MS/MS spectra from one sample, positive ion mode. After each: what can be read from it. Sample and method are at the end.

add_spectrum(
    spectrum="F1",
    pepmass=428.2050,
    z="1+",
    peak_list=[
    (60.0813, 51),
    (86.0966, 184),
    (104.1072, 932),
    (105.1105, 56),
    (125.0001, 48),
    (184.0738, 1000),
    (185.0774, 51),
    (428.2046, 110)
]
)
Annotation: Probably LPC 9:1;O2, C17H34NO9P, as [M+H]+. Confidence 0.78. Eluted at 2.6 min.
Fragment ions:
428.2046 C17H35NO9P+ precursor
184.0738 C5H15NO4P+
125.0001 C2H6O4P+
104.1072 C5H14NO+
86.0966 C5H12N+
60.0813 C3H10N+

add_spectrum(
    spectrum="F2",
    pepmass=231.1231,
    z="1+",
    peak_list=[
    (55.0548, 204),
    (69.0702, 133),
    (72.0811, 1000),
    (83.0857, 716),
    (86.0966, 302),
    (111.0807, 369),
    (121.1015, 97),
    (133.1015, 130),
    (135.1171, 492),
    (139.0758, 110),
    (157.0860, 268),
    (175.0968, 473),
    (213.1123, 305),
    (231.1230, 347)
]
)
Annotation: Neutral losses: H2O to 213.1123, C6H10O5 to 69.0702. Low-mass fragments fit 121.1015 C9H13+, 111.0807 C7H11O+, 86.0966 C5H12N+, 83.0857 C6H11+, 72.0811 C4H10N+, 69.0702 C5H9+, 55.0548 C4H7+. Eluted at 2.6 min.

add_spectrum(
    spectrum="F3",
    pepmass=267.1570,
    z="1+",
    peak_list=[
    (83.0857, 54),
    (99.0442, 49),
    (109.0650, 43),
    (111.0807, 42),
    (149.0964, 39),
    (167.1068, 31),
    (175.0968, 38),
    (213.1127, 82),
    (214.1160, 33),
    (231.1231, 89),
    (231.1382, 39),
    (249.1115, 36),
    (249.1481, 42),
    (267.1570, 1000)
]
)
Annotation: Ion C13H24NaO4+, likely [M+Na]+ of C13H24O4; structure open. Confidence 0.78. Eluted at 2.6 min.
Fragment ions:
267.1570 C13H24NaO4+ precursor
175.0968 C8H15O4+ (C5H9Na lost)
167.1068 C10H15O2+
149.0964 C10H13O+
111.0807 C7H11O+
109.0650 C7H9O+
99.0442 C5H7O2+
83.0857 C6H11+

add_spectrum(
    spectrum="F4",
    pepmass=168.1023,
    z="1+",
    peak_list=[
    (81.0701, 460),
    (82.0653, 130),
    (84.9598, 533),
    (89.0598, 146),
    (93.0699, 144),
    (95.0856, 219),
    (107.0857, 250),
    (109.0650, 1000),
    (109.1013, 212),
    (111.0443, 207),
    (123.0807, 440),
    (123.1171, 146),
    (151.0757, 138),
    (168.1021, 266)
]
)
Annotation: Ion C9H14NO2+, likely [M+H]+ of C9H13NO2; structure open. Confidence 0.74. Eluted at 2.6 min.
Chance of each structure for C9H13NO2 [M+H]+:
Azaspirodecanedione, O=C1CC2(CCCC2)CC(=O)N1, p=0.42
not listed, p=0.58
Fragment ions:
168.1021 C9H14NO2+ precursor
151.0757 C9H11O2+ (NH3 lost)
123.0807 C8H11O+ (CH3NO lost)
111.0443 C6H7O2+ (C3H7N lost)
109.1013 C8H13+ (CHNO2 lost)
109.0650 C7H9O+ (C2H5NO lost)
107.0857 C8H11+ (CH3NO2 lost)
95.0856 C7H11+ (C2H3NO2 lost)
93.0699 C7H9+ (C2H5NO2 lost)
82.0653 C5H8N+ (C4H6O2 lost)
81.0701 C6H9+ (C3H5NO2 lost)

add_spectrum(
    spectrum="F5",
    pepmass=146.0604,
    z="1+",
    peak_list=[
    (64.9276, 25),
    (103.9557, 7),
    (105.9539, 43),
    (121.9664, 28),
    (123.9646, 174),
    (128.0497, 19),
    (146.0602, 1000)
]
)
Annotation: Ion formula probably C9H8NO+. Eluted at 2.6 min.

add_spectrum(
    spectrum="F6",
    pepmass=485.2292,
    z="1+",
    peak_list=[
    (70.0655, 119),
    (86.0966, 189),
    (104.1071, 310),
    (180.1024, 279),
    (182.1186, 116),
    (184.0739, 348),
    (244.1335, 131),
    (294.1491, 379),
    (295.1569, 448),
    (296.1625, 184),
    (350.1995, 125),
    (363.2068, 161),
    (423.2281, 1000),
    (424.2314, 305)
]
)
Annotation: Formula candidates: C26H33N2O7+ (score 0.71, explains 94%). The first would be C26H32N2O7 as [M+H]+. Under C26H33N2O7+: peaks explained: 423.2281 C25H31N2O4+, 363.2068 C23H27N2O2+, 294.1491 C19H20NO2+, 244.1335 C15H18NO2+, 182.1186 C10H16NO2+, 180.1024 C10H14NO2+, 104.1071 C5H14NO+, 86.0966 C5H12N+, 70.0655 C4H8N+. Eluted at 2.7 min.

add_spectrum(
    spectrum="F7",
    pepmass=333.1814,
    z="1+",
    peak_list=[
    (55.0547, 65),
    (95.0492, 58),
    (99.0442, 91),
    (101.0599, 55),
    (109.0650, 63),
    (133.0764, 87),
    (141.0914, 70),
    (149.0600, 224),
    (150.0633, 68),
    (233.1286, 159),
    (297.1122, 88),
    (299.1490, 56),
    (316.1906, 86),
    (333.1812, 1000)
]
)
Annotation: Ion C18H25N2O4+, likely [M+H]+ of C18H24N2O4; structure open. A better scan would help confirm this. Confidence 0.76. Eluted at 2.7 min.
Fragment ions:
333.1812 C18H25N2O4+ precursor
233.1286 C13H17N2O2+
149.0600 C9H9O2+
141.0914 C8H13O2+
133.0764 C8H9N2+
109.0650 C7H9O+
101.0599 C5H9O2+
99.0442 C5H7O2+
95.0492 C6H7O+
55.0547 C4H7+

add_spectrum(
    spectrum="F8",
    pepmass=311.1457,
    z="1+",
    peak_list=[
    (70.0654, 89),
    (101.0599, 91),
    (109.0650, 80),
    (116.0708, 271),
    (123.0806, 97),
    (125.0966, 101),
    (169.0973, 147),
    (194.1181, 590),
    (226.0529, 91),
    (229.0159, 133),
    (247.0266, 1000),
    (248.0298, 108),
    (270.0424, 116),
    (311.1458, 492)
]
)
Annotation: Ion formula probably C14H24NaO6+. A better scan would help confirm this. Much of the strong signal is not assigned to this ion. Eluted at 2.7 min.

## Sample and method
Source: Homo sapiens
MS platform: Q Exactive
Study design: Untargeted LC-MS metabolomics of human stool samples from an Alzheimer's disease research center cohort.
Material: stool
Data set: U19 Stanford ADRC Samples
Keywords: metabolomics, stool samples
